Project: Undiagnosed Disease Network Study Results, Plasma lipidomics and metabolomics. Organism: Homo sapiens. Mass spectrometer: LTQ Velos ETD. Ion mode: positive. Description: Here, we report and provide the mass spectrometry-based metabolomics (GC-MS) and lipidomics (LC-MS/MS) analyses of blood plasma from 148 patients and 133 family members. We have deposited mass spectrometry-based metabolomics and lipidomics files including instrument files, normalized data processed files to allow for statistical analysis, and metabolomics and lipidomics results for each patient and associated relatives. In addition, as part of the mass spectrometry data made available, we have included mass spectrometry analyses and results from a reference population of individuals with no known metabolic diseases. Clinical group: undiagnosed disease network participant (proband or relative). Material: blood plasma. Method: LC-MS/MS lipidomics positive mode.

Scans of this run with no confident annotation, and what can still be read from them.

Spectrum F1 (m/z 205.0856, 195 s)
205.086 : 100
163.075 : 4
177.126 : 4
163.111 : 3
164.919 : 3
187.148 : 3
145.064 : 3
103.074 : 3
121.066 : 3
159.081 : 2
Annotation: Best ion formula, uncertain: C12H13O3+.

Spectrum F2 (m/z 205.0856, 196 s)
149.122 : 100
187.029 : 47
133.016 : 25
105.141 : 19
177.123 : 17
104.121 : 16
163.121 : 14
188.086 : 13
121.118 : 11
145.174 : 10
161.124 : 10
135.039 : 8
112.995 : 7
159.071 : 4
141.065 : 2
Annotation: Best ion formula, uncertain: C12H13O3+. A better scan would help confirm this. Much of the strong signal is not assigned to this ion.

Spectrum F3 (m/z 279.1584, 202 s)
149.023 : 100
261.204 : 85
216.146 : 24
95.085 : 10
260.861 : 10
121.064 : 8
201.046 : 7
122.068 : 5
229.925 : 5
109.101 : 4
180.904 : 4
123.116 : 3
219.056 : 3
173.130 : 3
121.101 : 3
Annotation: C16H23O4+; most likely C16H22O4 as [M+H]+. No structure assigned.

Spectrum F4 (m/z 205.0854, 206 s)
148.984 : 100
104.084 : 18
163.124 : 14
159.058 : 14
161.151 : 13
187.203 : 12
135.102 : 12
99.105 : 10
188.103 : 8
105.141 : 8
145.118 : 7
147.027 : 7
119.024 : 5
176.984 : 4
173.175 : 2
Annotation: Best ion formula, uncertain: C12H13O3+. A better scan would help confirm this. Much of the strong signal is not assigned to this ion.

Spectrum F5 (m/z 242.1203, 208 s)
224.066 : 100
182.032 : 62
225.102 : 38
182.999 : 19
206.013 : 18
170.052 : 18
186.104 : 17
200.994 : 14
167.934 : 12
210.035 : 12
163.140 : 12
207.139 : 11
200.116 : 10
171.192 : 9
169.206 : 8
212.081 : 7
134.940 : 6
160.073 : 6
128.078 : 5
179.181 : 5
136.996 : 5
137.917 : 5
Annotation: Best ion formula, uncertain: C12H20NO2S+. A better scan would help confirm this. Much of the strong signal is not assigned to this ion.

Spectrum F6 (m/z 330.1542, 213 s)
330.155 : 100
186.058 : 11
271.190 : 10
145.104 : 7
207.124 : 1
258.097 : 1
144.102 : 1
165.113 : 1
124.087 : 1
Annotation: Low-mass fragments fit 165.113 C8H13N4+, 144.102 C7H14NO2+.

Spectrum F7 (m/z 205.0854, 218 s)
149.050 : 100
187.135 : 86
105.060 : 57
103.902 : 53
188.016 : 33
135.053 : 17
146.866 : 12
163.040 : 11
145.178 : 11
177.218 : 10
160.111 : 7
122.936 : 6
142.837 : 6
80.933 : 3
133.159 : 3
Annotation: Best ion formula, uncertain: C12H13O3+. A better scan would help confirm this. Much of the strong signal is not assigned to this ion.

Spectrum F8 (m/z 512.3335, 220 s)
184.073 : 100 (C5H15NO4P+)
512.334 : 39 (C24H51NO8P+ (precursor))
104.107 : 37 (C5H14NO+)
494.324 : 10 (C24H49NO7P+ loss of H2O)
431.786 : 3
258.110 : 2
Annotation: Tentatively the lipid LPC 16:0;O (C24H50NO8P, [M+H]+).

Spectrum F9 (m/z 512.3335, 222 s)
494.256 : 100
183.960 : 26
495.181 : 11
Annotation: Composition C24H51NO8P+; not identified further. A better scan would help confirm this. Much of the strong signal is not assigned to this ion.

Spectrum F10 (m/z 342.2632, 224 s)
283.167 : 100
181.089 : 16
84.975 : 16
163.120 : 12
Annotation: Best ion formula, uncertain: C19H36NO4+. A better scan would help confirm this. Much of the strong signal is not assigned to this ion.

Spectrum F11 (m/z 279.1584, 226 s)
149.023 : 100 (C8H5O3+ loss of C8H18O)
260.862 : 6
109.101 : 5 (C8H13+ loss of C8H10O4)
95.085 : 4 (C7H11+ loss of C9H12O4)
229.924 : 4
279.157 : 3 (C16H23O4+ (precursor))
123.117 : 2
137.133 : 2
151.148 : 2
173.129 : 2
Annotation: Tentatively Dibutyl phthalate, CCCCOC(=O)c1ccccc1C(=O)OCCCC or a related isomer (C16H22O4, [M+H]+). Likely class: Benzene and substituted derivatives.
Chance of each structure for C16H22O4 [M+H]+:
- Dibutyl phthalate, CCCCOC(=O)c1ccccc1C(=O)OCCCC, p=0.51
- Diisobutyl phthalate, CC(C)COC(=O)c1ccccc1C(=O)OCC(C)C, p=0.07
- MEHP, CCCCC(CC)COC(=O)c1ccccc1C(=O)O, p=0.05
- other, p=0.37

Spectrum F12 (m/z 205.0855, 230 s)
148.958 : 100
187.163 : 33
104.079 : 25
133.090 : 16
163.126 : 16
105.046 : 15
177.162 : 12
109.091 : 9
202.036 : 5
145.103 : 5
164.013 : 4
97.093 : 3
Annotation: Best ion formula, uncertain: C12H13O3+. A better scan would help confirm this. Much of the strong signal is not assigned to this ion.

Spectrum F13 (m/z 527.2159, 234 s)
227.068 : 100 (C7H16O6P+)
401.208 : 88 (C20H34O6P+ loss of C2H7O4P)
127.015 : 61 (C2H8O4P+)
245.093 : 52 (C11H18O4P+)
241.062 : 24 (C11H14O4P+)
189.031 : 20 (C7H10O4P+)
197.057 : 18 (C6H14O5P+)
179.047 : 11 (C6H12O4P+)
527.211 : 4 (C22H41O10P2+ (precursor))
101.059 : 4
301.156 : 3
345.145 : 3
Annotation: C22H41O10P2+; most likely C22H40O10P2 as [M+H]+. No structure assigned.
Chance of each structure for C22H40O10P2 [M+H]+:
- COP(=O)(OC)OCC(CO)(CO)COP(=O)(OC)Oc1ccc(C(C)(C)C)cc1C(C)(C)C (in silico), p=0.14
- other, p=0.86

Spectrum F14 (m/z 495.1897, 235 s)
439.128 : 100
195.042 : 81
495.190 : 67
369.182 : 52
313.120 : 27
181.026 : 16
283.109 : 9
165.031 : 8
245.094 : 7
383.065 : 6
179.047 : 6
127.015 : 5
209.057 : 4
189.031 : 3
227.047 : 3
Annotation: Losses from the precursor: C4H8 to 439.128. Candidate ion formulas, none certain: C21H37O9P2+ (100% of fragment height). If right, neutral C21H36O9P2, [M+H]+. Assuming C21H37O9P2+: fragment formulas: 439.128 C17H29O9P2+, 383.065 C13H21O9P2+, 369.182 C19H30O5P+, 313.120 C15H22O5P+, 283.109 C14H20O4P+, 245.094 C11H18O4P+, 195.042 C6H12O5P+, 181.026 C5H10O5P+, 179.047 C6H12O4P+, 165.031 C5H10O4P+, 127.015 C2H8O4P+.

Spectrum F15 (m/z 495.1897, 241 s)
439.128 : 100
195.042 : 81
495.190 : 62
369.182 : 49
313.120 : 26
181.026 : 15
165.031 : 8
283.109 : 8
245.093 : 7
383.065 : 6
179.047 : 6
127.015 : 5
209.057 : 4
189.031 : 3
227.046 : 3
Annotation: Losses from the precursor: C4H8 to 439.128. Candidate ion formulas, none certain: C21H37O9P2+ (100% of fragment height). If right, neutral C21H36O9P2, [M+H]+. Assuming C21H37O9P2+: fragments: 439.128 C17H29O9P2+, 383.065 C13H21O9P2+, 369.182 C19H30O5P+, 313.120 C15H22O5P+, 283.109 C14H20O4P+, 245.093 C11H18O4P+, 195.042 C6H12O5P+, 181.026 C5H10O5P+, 179.047 C6H12O4P+, 165.031 C5H10O4P+, 127.015 C2H8O4P+.

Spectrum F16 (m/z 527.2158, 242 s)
227.068 : 100 (C7H16O6P+)
401.209 : 92 (C20H34O6P+ loss of C2H7O4P)
127.015 : 63 (C2H8O4P+)
245.094 : 52 (C11H18O4P+)
241.063 : 25 (C11H14O4P+)
189.031 : 20 (C7H10O4P+)
197.057 : 19 (C6H14O5P+)
179.047 : 11 (C6H12O4P+)
101.059 : 4 (C5H9O2+)
527.215 : 4 (C22H41O10P2+ (precursor))
301.156 : 4
345.146 : 3
Annotation: C22H41O10P2+; most likely C22H40O10P2 as [M+H]+. No structure assigned.
Chance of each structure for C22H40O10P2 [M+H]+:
- COP(=O)(OC)OCC(CO)(CO)COP(=O)(OC)Oc1ccc(C(C)(C)C)cc1C(C)(C)C (in silico), p=0.14
- other, p=0.86

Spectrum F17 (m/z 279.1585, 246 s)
149.023 : 100 (C8H5O3+ loss of C8H18O)
260.862 : 5
95.085 : 3
Annotation: Tentatively Dibutyl phthalate, CCCCOC(=O)c1ccccc1C(=O)OCCCC or a related isomer (C16H22O4, [M+H]+). Likely class: Benzene and substituted derivatives.
Chance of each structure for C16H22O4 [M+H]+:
- Dibutyl phthalate, CCCCOC(=O)c1ccccc1C(=O)OCCCC, p=0.51
- Diisobutyl phthalate, CC(C)COC(=O)c1ccccc1C(=O)OCC(C)C, p=0.07
- MEHP, CCCCC(CC)COC(=O)c1ccccc1C(=O)O, p=0.05
- other, p=0.37

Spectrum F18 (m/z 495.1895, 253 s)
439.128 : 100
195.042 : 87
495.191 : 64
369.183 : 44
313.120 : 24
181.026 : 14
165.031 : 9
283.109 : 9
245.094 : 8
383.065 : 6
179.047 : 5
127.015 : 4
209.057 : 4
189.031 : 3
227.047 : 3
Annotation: Losses from the precursor: C4H8 to 439.128. Candidate ion formulas, none certain: C21H37O9P2+ (100% of fragment height). If right, neutral C21H36O9P2, [M+H]+. Assuming C21H37O9P2+: fragment formulas: 439.128 C17H29O9P2+, 383.065 C13H21O9P2+, 369.183 C19H30O5P+, 313.120 C15H22O5P+, 283.109 C14H20O4P+, 245.094 C11H18O4P+, 195.042 C6H12O5P+, 181.026 C5H10O5P+, 179.047 C6H12O4P+, 165.031 C5H10O4P+, 127.015 C2H8O4P+.

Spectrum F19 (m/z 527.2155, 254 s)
227.068 : 100 (C7H16O6P+)
401.209 : 90 (C20H34O6P+ loss of C2H7O4P)
127.015 : 61 (C2H8O4P+)
245.094 : 49 (C11H18O4P+)
241.062 : 24 (C11H14O4P+)
189.031 : 20 (C7H10O4P+)
197.057 : 18 (C6H14O5P+)
179.047 : 10 (C6H12O4P+)
101.059 : 5 (C5H9O2+)
301.156 : 4
527.216 : 4 (C22H41O10P2+ (precursor))
345.146 : 2
Annotation: C22H41O10P2+; most likely C22H40O10P2 as [M+H]+. No structure assigned.
Chance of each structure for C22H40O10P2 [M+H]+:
- COP(=O)(OC)OCC(CO)(CO)COP(=O)(OC)Oc1ccc(C(C)(C)C)cc1C(C)(C)C (in silico), p=0.14
- other, p=0.86

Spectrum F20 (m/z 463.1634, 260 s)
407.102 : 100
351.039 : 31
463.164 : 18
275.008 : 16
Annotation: Losses from the precursor: C4H8 to 407.102. Candidate ion formulas, none certain: C20H33O8P2+ (100% of fragment height).

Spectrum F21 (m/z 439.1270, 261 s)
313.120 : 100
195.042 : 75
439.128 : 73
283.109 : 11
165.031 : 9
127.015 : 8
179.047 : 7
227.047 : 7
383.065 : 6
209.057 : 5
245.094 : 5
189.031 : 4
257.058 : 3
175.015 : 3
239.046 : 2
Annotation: Candidate ion formulas, none certain: C17H29O9P2+ (100% of fragment height); C22H25NaO6P+ (100% of fragment height). If right, neutral C17H28O9P2, [M+H]+. Assuming C17H29O9P2+: fragment formulas: 383.065 C13H21O9P2+, 313.120 C15H22O5P+, 283.109 C14H20O4P+, 245.094 C11H18O4P+, 227.047 C10H12O4P+, 209.057 C7H14O5P+, 195.042 C6H12O5P+, 189.031 C7H10O4P+, 179.047 C6H12O4P+, 165.031 C5H10O4P+, 127.015 C2H8O4P+.

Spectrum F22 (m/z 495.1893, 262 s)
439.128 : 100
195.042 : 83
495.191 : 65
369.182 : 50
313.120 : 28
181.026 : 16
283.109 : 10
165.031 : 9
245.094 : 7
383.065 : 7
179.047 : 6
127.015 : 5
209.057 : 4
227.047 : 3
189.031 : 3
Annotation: Losses from the precursor: C4H8 to 439.128. Candidate ion formulas, none certain: C21H37O9P2+ (100% of fragment height). If right, neutral C21H36O9P2, [M+H]+. Assuming C21H37O9P2+: peaks explained: 439.128 C17H29O9P2+, 383.065 C13H21O9P2+, 369.182 C19H30O5P+, 313.120 C15H22O5P+, 283.109 C14H20O4P+, 245.094 C11H18O4P+, 209.057 C7H14O5P+, 195.042 C6H12O5P+, 181.026 C5H10O5P+, 179.047 C6H12O4P+, 165.031 C5H10O4P+, 127.015 C2H8O4P+.
